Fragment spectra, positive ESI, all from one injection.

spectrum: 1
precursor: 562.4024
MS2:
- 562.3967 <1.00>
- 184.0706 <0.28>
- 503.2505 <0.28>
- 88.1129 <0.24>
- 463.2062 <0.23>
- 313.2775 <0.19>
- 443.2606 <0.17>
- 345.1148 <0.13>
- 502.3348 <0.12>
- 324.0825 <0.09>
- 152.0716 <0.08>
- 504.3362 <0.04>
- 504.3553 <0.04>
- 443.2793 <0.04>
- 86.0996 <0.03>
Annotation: By mass alone: 152.0716 C8H10NO2+, 88.1129 C5H14N+. Formula: undetermined. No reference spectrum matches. RT 1.5 min.

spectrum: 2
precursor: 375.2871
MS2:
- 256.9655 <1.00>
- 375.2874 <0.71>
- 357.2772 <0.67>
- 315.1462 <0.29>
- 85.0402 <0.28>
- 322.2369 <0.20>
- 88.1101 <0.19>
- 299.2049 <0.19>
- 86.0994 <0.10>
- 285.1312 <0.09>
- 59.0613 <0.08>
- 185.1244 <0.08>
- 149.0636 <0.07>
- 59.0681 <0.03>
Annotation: Ion formula probably C22H40NaO3+. This ion alone may not settle the call. RT 0.7 min.

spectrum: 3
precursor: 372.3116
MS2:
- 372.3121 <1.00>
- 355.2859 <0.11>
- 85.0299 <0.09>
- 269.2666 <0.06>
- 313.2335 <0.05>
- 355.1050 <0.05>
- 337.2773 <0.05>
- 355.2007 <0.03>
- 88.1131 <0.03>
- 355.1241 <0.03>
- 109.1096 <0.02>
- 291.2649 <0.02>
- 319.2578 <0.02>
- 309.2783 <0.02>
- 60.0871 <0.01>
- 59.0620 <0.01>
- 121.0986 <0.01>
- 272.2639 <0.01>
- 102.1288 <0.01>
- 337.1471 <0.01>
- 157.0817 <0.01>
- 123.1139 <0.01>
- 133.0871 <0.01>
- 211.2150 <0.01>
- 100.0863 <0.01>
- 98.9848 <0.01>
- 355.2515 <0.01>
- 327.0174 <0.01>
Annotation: Ion formula probably C21H42NO4+. RT 1.0 min.

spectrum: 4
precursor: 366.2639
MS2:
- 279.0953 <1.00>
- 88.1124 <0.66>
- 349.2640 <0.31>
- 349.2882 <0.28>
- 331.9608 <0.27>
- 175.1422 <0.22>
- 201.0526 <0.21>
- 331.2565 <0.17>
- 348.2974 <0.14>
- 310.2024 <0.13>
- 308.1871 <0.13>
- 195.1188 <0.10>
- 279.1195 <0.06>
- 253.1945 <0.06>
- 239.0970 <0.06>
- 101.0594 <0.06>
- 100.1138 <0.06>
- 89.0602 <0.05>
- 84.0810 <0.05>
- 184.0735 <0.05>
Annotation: Losses from the precursor: C4H8 to 310.2024. By mass alone: 89.0602 C4H9O2+, 88.1124 C5H14N+, 84.0810 C5H10N+. Formula: undetermined. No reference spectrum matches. RT 1.5 min.

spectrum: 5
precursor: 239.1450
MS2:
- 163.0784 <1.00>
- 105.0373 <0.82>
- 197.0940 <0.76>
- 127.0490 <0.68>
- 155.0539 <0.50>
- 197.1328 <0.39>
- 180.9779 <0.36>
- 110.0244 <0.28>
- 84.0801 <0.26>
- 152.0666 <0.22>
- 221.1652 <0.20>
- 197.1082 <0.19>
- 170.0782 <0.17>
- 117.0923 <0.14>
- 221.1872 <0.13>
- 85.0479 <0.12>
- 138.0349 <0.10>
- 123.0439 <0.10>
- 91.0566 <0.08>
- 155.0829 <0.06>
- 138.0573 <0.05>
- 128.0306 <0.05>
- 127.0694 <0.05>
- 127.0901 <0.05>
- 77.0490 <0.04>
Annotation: Formula: undetermined. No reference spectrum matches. RT 1.5 min.

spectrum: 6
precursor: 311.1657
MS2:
- 135.0441 <1.00> = C8H7O2+
- 311.1653 <0.93> = precursor
- 161.0984 <0.69>
- 221.1182 <0.18> = C13H17O3+
- 293.1877 <0.10>
- 77.0396 <0.10> = C6H5+
- 294.2041 <0.08>
- 59.0624 <0.06>
- 155.0845 <0.06>
- 84.0853 <0.05>
Annotation: [M+H]+ of C20H22O3; a weak lead is Avobenzone, COc1ccc(C(=O)CC(=O)c2ccc(C(C)(C)C)cc2)cc1 or something close to it. A better scan would help confirm this. Estimated probability 0.56. RT 1.4 min.
Structure candidates for C20H22O3 [M+H]+, most likely first: Avobenzone, COc1ccc(C(=O)CC(=O)c2ccc(C(C)(C)C)cc2)cc1: 0.40 | something else: 0.60

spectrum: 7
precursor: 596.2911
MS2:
- 596.2910 <1.00> = precursor
- 561.2516 <0.54> = C26H41O13+
- 433.2062 <0.43> = C20H33O10+
- 217.1089 <0.29> = C13H15NO2+•
- 173.0815 <0.24> = C8H13O4+
- 389.1817 <0.22> = C18H29O9+
- 579.2640 <0.22> = C26H43O14+
- 155.0711 <0.15> = C8H11O3+
- 345.1569 <0.13>
- 451.2205 <0.11> = C23H33NO8+•
- 133.0854 <0.05> = C6H13O3+
- 177.1121 <0.04> = C8H17O4+
- 235.1195 <0.03>
- 89.0600 <0.03> = C4H9O2+
- 221.1377 <0.03> = C10H21O5+
- 111.0451 <0.02> = C6H7O2+
- 543.2475 <0.02>
- 261.1332 <0.02> = C12H21O6+
- 309.1334 <0.02> = C16H21O6+
- 199.0958 <0.02>
- 323.1645 <0.02>
Annotation: Ion formula probably C26H46NO14+. Estimated probability 0.54. RT 0.3 min.

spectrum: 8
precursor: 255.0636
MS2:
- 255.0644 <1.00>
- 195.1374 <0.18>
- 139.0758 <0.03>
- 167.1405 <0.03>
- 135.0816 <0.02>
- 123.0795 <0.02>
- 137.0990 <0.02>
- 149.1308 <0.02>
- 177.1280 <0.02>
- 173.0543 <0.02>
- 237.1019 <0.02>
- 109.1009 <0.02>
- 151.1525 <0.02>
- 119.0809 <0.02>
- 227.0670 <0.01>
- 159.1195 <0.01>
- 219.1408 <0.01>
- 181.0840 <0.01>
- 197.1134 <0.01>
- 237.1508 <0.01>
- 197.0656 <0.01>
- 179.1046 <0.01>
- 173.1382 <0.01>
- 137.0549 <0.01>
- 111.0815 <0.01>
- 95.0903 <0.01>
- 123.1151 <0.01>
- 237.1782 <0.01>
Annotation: By mass alone: 119.0809 C4H11N2O2+. Formula: undetermined. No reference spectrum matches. RT 0.4 min.

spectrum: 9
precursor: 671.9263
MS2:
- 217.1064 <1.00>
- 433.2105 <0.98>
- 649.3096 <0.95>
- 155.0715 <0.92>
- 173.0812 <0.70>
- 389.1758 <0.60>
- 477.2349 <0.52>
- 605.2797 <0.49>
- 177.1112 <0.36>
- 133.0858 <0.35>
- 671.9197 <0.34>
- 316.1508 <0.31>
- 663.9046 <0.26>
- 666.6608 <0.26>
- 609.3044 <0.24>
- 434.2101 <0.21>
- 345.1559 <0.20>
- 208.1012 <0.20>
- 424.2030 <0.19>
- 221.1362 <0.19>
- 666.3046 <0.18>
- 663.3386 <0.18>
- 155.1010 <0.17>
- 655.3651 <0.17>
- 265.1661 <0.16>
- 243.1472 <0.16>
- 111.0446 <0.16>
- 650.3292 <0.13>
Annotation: By mass alone: 111.0446 C6H7O2+. Formula: undetermined. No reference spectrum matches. RT 0.3 min.

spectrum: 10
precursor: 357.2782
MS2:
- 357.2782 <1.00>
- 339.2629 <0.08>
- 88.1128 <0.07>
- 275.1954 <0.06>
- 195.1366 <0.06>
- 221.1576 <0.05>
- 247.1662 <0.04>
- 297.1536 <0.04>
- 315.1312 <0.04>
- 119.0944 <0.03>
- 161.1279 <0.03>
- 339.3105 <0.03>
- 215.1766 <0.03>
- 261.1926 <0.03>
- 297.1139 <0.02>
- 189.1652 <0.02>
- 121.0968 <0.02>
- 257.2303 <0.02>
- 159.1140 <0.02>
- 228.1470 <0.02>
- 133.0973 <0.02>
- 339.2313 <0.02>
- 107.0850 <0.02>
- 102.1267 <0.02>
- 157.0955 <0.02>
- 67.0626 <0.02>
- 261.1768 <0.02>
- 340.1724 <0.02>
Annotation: Ion formula probably C24H37O2+. RT 0.6 min.

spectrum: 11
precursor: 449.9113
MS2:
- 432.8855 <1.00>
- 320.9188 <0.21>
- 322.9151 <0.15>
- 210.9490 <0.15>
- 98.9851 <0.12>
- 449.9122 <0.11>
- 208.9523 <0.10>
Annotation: Reads as inorganic or metal-containing ion. Estimated probability 0.80. RT 0.7 min.

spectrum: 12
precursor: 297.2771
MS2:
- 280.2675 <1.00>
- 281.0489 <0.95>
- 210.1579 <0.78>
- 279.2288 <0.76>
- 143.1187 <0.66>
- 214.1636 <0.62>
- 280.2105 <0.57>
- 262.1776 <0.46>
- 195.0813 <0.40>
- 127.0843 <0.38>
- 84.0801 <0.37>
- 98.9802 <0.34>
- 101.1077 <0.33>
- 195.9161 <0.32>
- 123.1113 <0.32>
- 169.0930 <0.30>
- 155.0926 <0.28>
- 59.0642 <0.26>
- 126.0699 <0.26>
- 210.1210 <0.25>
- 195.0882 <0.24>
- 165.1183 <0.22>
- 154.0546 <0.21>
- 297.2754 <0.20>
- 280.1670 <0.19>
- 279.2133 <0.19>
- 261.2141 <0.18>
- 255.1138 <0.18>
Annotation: By mass alone: 84.0801 C5H10N+. Formula: undetermined. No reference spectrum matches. RT 1.5 min.

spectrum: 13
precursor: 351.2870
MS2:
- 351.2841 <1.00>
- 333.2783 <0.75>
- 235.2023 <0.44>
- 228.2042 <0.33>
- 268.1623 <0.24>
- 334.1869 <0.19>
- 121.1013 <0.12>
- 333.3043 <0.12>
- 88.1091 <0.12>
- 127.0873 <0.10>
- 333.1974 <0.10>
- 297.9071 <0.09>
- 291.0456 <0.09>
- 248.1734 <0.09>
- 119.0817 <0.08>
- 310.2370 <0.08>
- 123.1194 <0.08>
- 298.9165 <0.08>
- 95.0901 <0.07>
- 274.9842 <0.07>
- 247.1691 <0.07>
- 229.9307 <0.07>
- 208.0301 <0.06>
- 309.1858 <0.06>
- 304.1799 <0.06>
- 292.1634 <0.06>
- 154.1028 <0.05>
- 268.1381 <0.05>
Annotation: Ion formula probably C20H40NaO3+. RT 1.4 min.

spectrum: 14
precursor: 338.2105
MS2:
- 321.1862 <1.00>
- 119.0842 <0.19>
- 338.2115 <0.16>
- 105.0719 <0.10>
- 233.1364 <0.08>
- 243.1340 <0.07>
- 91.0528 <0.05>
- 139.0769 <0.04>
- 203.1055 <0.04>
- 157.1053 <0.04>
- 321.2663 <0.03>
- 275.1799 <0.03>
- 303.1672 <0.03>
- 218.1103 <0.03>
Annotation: Formula candidates: C22H28NO2+, score 0.75. The first would be C22H27NO2 as [M+H]+. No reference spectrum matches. RT 1.0 min.

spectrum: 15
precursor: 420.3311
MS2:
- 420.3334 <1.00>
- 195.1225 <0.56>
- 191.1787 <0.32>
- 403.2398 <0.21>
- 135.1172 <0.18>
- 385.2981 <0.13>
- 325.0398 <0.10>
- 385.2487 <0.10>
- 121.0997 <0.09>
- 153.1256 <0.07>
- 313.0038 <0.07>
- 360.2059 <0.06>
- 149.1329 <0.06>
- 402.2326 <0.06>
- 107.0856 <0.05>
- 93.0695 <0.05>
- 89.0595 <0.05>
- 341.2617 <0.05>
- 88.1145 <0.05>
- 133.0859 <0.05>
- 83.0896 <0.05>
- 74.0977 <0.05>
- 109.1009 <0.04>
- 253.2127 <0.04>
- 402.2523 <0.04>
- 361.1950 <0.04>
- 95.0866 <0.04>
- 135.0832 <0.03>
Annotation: By mass alone: 149.1329 C11H17+, 135.1172 C10H15+, 109.1009 C8H13+, 107.0856 C8H11+, 93.0695 C7H9+, 89.0595 C4H9O2+. Formula: undetermined. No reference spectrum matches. RT 0.7 min.

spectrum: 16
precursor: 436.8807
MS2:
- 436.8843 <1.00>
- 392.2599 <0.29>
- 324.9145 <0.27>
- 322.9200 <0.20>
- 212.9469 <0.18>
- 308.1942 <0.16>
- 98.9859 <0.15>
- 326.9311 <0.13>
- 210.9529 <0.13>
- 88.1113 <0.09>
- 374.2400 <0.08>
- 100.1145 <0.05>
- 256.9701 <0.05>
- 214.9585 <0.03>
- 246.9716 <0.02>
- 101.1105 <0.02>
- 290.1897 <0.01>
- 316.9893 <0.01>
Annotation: Reads as inorganic or metal-containing ion. A better scan would help confirm this. Estimated probability 0.72. RT 0.8 min.

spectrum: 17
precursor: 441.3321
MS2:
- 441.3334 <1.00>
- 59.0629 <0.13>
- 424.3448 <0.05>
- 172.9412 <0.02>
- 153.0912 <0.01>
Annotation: Ion formula C24H45N2O5+; adduct and structure open. This ion alone may not settle the call. RT 1.1 min.

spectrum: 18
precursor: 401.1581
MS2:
- 401.1582 <1.00> = precursor
- 271.0945 <0.19> = C14H16NaO4+
- 153.0302 <0.03> = C9H6NaO+
- 327.1178 <0.02>
- 341.1026 <0.02>
- 366.1195 <0.02>
- 180.0565 <0.02> = C13H8O+•
- 269.1144 <0.01> = C15H18NaO3+
- 309.1245 <0.01>
- 303.0476 <0.01> = C13H12NaO7+
- 281.0773 <0.01> = C15H14NaO4+
- 212.0502 <0.01>
- 139.0248 <0.01>
- 384.0973 <0.01>
- 384.1132 <0.01>
- 384.1223 <0.01>
- 136.9359 <0.01>
- 197.0219 <0.01>
- 341.0068 <0.01>
- 341.0563 <0.01>
- 327.1414 <0.01>
- 59.0623 <0.01>
- 313.1240 <0.01>
Annotation: Ion formula probably C20H26NaO7+. Estimated probability 0.66. RT 0.5 min.

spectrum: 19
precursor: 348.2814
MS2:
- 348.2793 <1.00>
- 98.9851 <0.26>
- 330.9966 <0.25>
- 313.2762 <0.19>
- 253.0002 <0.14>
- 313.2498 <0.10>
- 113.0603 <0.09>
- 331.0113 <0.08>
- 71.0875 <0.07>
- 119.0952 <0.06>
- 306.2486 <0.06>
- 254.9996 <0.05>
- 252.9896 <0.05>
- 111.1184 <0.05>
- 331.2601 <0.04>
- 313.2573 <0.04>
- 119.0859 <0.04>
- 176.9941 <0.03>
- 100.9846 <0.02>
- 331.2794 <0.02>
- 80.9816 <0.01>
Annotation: By mass alone: 119.0859 C9H11+, 113.0603 C6H9O2+. Formula: undetermined. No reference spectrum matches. RT 1.6 min.

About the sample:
Run type: pooled QC
Project: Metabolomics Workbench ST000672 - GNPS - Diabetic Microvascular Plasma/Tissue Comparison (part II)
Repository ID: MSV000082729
